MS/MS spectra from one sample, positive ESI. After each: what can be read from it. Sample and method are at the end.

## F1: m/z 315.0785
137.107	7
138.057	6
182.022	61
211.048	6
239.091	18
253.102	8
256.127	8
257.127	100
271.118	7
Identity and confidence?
Ion formula probably C10H16N2NaO8+. A better scan would help confirm this. Much of the strong signal is not assigned to this ion. Retention 123 s.

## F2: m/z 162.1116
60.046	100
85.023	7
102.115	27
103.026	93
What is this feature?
Ion formula probably C7H16NO3+. A better scan would help confirm this. Retention 127 s.

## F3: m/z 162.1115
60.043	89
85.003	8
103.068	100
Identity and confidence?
Ion formula probably C7H16NO3+. A better scan would help confirm this. Much of the strong signal is not assigned to this ion. Retention 129 s.

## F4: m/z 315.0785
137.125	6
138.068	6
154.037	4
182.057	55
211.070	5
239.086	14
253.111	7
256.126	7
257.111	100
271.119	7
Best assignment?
Ion formula probably C10H16N2NaO8+. A better scan would help confirm this. Much of the strong signal is not assigned to this ion. Retention 125 s.

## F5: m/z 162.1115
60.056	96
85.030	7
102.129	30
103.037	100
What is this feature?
Ion formula probably C7H16NO3+. A better scan would help confirm this. (p = 0.84). Retention 123 s.
Peaks:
- 85.030: C4H5O2+ loss of C3H11NO

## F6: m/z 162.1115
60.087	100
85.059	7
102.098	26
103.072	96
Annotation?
Ion formula probably C7H16NO3+. A better scan would help confirm this. Much of the strong signal is not assigned to this ion. Retention 123 s.

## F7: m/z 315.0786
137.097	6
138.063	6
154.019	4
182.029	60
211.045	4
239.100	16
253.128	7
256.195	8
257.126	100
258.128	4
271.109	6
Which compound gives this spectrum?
Ion formula probably C10H16N2NaO8+. A better scan would help confirm this. Much of the strong signal is not assigned to this ion. Retention 127 s.

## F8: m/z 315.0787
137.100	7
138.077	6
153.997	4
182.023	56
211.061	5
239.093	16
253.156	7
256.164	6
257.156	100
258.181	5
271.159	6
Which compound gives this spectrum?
Ion formula probably C10H16N2NaO8+. A better scan would help confirm this. Much of the strong signal is not assigned to this ion. Retention 127 s.

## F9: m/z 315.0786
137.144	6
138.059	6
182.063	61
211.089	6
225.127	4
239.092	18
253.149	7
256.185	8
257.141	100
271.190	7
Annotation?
Ion formula probably C10H16N2NaO8+. A better scan would help confirm this. Much of the strong signal is not assigned to this ion. Retention 126 s.

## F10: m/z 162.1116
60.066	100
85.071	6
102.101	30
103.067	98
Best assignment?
Ion formula probably C7H16NO3+. A better scan would help confirm this. Much of the strong signal is not assigned to this ion. Retention 126 s.

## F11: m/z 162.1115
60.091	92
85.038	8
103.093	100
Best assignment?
The ion is C7H16NO3+. A better scan would help confirm this. Much of the strong signal is not assigned to this ion. Retention 128 s.

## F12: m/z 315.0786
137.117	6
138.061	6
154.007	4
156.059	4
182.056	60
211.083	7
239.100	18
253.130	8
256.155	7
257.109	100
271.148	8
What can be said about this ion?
Ion formula probably C10H16N2NaO8+. A better scan would help confirm this. Much of the strong signal is not assigned to this ion. Retention 128 s.

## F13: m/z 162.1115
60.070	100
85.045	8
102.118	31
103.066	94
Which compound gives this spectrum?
Ion formula probably C7H16NO3+. A better scan would help confirm this. Much of the strong signal is not assigned to this ion. Retention 125 s.

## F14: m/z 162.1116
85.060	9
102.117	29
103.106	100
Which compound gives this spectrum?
Ion formula probably C7H16NO3+. A better scan would help confirm this. Much of the strong signal is not assigned to this ion. Retention 122 s.

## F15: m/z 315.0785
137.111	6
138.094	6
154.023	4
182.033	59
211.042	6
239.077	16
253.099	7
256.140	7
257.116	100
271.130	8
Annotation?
Ion formula probably C10H16N2NaO8+. A better scan would help confirm this. Much of the strong signal is not assigned to this ion. Retention 124 s.

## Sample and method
Organism or sample type: Homo sapiens
Instrument: LTQ Orbitrap Velos (Thermo Scientific)
Preparation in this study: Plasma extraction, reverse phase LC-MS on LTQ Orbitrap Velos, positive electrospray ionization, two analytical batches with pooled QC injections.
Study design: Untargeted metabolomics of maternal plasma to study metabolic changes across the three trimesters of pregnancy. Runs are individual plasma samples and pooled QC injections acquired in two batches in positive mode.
Sample: material: maternal plasma
Project: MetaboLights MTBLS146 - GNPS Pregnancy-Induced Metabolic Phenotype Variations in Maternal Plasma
